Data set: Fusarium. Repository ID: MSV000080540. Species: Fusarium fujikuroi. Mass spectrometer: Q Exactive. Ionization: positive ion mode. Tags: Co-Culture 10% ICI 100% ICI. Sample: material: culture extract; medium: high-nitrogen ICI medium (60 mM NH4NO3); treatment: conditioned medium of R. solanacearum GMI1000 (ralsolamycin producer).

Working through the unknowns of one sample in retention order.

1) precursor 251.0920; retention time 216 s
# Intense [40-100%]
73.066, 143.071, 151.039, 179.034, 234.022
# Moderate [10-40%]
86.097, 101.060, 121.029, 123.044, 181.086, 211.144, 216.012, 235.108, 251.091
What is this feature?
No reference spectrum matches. No confident formula. Small ions: 123.044 C7H7O2+, 101.060 C5H9O2+, 86.097 C5H12N+.

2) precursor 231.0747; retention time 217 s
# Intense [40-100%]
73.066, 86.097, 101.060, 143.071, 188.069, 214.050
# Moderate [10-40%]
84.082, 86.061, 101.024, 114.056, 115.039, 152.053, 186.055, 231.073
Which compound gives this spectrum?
Tentatively N-carbamoylphenylalanine, NC(=O)NC(Cc1ccccc1)C(=O)O (C10H12N2O3, [M+Na]+). This ion alone may not settle the call. Estimated probability 0.58.
Fragment ions: 73.066: C4H9O+; 84.082: C5H10N+; 86.061: C4H8NO+; 101.024: C4H5O3+; 101.060: C5H9O2+; 114.056: C5H8NO2+; 115.039: C5H7O3+; 188.069: C9H11NNaO2+ loss of HNCO; 231.073: precursor

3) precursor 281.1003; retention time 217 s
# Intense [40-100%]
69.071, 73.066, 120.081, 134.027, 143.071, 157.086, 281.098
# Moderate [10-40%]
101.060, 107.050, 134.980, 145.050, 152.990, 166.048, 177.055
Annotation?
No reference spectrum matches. No confident formula. Small ions: 157.086 C8H13O3+, 120.081 C8H10N+, 107.050 C7H7O+, 101.060 C5H9O2+. Possible markers: 120.081 (phenylalanine immonium).
